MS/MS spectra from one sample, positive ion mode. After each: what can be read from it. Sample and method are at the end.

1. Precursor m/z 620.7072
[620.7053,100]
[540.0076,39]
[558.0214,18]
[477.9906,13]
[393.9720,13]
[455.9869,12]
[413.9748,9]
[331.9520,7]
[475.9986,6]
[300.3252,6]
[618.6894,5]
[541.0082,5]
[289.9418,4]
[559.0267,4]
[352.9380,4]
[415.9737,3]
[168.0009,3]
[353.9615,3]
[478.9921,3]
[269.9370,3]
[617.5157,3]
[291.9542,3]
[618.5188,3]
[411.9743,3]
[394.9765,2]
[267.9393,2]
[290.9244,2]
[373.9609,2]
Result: Likely inorganic or metal-containing ion. Observed at 10.1 min.

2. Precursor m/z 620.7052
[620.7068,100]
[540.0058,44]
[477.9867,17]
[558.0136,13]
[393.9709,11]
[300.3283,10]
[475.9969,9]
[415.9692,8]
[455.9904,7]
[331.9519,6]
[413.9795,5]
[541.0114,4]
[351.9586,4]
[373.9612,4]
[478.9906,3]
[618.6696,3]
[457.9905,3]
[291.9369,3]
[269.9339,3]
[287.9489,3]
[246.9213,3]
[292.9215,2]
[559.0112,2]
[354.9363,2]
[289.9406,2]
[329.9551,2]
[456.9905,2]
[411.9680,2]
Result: Likely inorganic or metal-containing ion. Observed at 10.1 min.

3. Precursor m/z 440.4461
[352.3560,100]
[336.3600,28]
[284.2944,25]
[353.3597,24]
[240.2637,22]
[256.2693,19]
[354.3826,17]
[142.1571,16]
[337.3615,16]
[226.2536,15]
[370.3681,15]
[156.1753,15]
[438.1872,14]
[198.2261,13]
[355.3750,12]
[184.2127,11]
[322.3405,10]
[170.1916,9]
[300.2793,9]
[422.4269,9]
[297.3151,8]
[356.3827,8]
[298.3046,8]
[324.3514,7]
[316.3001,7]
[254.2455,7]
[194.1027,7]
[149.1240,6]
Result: Tentative composition C28H58NO2+. Observed at 10.1 min.

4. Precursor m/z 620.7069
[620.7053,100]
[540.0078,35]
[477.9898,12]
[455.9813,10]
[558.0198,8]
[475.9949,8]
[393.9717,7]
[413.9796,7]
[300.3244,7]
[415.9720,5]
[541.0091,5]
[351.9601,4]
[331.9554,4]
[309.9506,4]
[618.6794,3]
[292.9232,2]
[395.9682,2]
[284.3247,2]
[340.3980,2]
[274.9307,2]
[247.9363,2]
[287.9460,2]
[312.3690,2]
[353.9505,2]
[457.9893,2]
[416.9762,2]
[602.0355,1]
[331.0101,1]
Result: Likely inorganic or metal-containing ion. Observed at 10.2 min.

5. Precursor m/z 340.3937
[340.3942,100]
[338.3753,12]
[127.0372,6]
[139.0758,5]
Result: Tentative composition C23H50N+. This scan alone may not settle the call. Observed at 10.2 min.

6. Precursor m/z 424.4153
[338.3772,100] "C23H48N+"
[424.4145,39] "precursor"
[339.3807,27]
[323.3333,12] "C22H43O+"
[102.0964,9]
[105.0760,8]
[267.2641,8]
[422.4630,8]
[340.3907,8]
[341.3716,7]
[336.3573,7]
[342.3576,6]
[129.0594,6]
[145.1065,6]
[352.3911,6]
[234.2369,6]
[238.1129,6]
[164.1568,6]
[406.4039,5] "C27H52NO+"
[308.3315,5] "C21H42N+"
[364.3928,5] "C25H50N+"
[405.1842,5]
[175.1171,5]
[367.3500,5]
[100.0771,4] "C5H10NO+"
[422.3355,4]
[142.1626,4]
[255.2806,4]
Result: Tentative composition C27H54NO2+. Observed at 10.2 min.

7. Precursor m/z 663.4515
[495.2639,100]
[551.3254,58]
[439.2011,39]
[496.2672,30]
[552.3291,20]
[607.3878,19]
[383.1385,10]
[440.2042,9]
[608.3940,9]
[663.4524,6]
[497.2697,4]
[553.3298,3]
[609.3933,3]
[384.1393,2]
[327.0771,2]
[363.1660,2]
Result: Composition C42H64O4P+; not identified further. This scan alone may not settle the call. Observed at 10.2 min.

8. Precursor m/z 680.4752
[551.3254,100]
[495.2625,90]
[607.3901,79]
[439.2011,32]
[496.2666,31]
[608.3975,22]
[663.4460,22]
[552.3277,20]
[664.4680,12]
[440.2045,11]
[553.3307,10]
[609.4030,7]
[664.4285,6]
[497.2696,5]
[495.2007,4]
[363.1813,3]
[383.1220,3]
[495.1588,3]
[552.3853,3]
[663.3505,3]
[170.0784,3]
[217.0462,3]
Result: Tentative composition C42H67NO4P+. Observed at 10.2 min.

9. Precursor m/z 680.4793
[495.2651,100] "C30H40O4P+"
[551.3290,86] "C34H48O4P+"
[607.3895,43] "C38H56O4P+"
[552.3280,32] "C33H47NO4P+"
[496.2668,26]
[439.2039,26] "C26H32O4P+"
[608.3951,24]
[663.4474,22]
[440.2088,9]
[664.4659,9]
[383.1394,7] "C22H24O4P+"
[497.2707,7]
[553.3358,6]
[609.3886,4]
[663.3974,3]
[665.4579,3]
[611.5032,3]
[610.4998,2]
[363.1737,2]
[356.3887,2]
Result: Tentative composition C42H67NO4P+. Observed at 10.3 min.

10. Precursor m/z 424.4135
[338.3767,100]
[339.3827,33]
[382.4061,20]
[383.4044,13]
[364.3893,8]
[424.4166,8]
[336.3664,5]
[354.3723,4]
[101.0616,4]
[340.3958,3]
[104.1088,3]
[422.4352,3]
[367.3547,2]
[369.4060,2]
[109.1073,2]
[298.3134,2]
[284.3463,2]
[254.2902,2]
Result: Composition C27H54NO2+; not identified further. This scan alone may not settle the call. Observed at 10.3 min.

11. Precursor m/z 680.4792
[495.2646,100] "C30H40O4P+"
[551.3272,80] "C34H48O4P+"
[607.3896,48] "C38H56O4P+"
[552.3294,24]
[496.2644,21] "C29H39NO4P+"
[608.3912,18]
[663.4602,16] "C42H64O4P+"
[439.2022,15] "C26H32O4P+"
[610.5207,7]
[553.3383,6]
[664.4686,5]
[383.1372,5]
[609.3911,4]
[497.2801,4]
[611.5428,4]
[440.2043,4]
[665.4545,3]
[109.1051,2]
[607.3085,2]
[216.1251,2]
Result: Tentative composition C42H67NO4P+. Observed at 10.3 min.

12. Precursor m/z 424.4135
[338.3777,100] "C23H48N+"
[382.4050,33] "C25H52NO+"
[339.3817,17]
[424.4112,10]
[383.4076,7]
[364.3949,6] "C25H50N+"
[380.3852,5]
[368.3907,5] "C24H50NO+"
[101.0601,3]
[340.3771,3]
[365.3988,2]
[336.3635,2]
Result: Tentative composition C27H54NO2+. Observed at 10.3 min.

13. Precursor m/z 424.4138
[338.3775,100] "C23H48N+"
[382.4025,28]
[339.3814,21]
[424.4131,6] "precursor"
[383.4052,5]
[364.3947,3]
[368.3882,3]
[380.3914,3]
[340.3823,3]
[422.4729,2]
[324.3633,2]
Result: Tentative composition C27H54NO2+. Observed at 10.4 min.

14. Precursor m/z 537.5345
[282.2791,100] "C18H36NO+"
[283.2829,19]
[281.2952,16] "C18H37N2+"
[299.3064,16] "C18H39N2O+"
[300.3149,4]
[284.2891,3]
Result: Tentatively N-[2-(hexadecanoylamino)ethyl]hexadecanamide, CCCCCCCCCCCCCCCC(=O)NCCNC(=O)CCCCCCCCCCCCCCC or a related isomer (C34H68N2O2, [M+H]+). Observed at 10.4 min.
Chance of each structure for C34H68N2O2 [M+H]+: N-[2-(hexadecanoylamino)ethyl]hexadecanamide, CCCCCCCCCCCCCCCC(=O)NCCNC(=O)CCCCCCCCCCCCCCC: 68%; not listed: 32%

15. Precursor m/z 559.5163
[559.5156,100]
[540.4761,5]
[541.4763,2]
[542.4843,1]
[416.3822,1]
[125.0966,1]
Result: Composition C34H68N2NaO2+; not identified further. This ion alone may not settle the call. Observed at 10.4 min.

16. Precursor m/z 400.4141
[282.3146,100] "C19H40N+"
[344.3504,39]
[283.3221,24]
[284.3412,20]
[398.4243,9]
[345.3536,8]
[136.1156,7]
[135.1139,6]
[269.3078,6]
[283.2891,6]
[285.3417,6]
[212.2433,6]
[247.9119,6]
[215.1750,5]
[126.9703,5]
[331.1917,5]
[111.1095,4]
[226.2492,4]
[149.1414,4]
Result: Tentative composition C25H54NO2+. This scan alone may not settle the call. Observed at 10.4 min.

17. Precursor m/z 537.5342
[282.2791,100] "C18H36NO+"
[283.2822,19]
[281.2951,14] "C18H37N2+"
[299.3058,13] "C18H39N2O+"
[300.3190,4]
Result: Tentatively N-[2-(hexadecanoylamino)ethyl]hexadecanamide, CCCCCCCCCCCCCCCC(=O)NCCNC(=O)CCCCCCCCCCCCCCC or a related isomer (C34H68N2O2, [M+H]+). Observed at 10.4 min.
Chance of each structure for C34H68N2O2 [M+H]+: N-[2-(hexadecanoylamino)ethyl]hexadecanamide, CCCCCCCCCCCCCCCC(=O)NCCNC(=O)CCCCCCCCCCCCCCC: 68%; not listed: 32%

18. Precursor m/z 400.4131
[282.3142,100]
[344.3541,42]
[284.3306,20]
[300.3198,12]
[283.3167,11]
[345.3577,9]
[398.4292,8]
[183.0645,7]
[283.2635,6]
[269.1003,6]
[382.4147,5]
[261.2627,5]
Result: Composition C25H54NO2+; not identified further. This scan alone may not settle the call. Observed at 10.4 min.

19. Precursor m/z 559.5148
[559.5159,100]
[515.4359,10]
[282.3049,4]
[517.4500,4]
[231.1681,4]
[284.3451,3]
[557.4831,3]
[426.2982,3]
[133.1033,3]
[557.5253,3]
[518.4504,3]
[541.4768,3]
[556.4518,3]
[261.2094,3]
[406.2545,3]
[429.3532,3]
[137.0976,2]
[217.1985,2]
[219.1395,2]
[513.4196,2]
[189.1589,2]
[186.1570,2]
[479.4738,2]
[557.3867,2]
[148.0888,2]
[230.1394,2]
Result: Tentative composition C34H68N2NaO2+. This ion alone may not settle the call. Observed at 10.5 min.

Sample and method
Species named by the depositors: Trachymyrmex septentrionalis
Acquired on: maXis
This injection: material: corn flour; extract: dichloromethane:methanol 2:1; method: C18 reversed phase, ESI positive, maXis Q-TOF
Data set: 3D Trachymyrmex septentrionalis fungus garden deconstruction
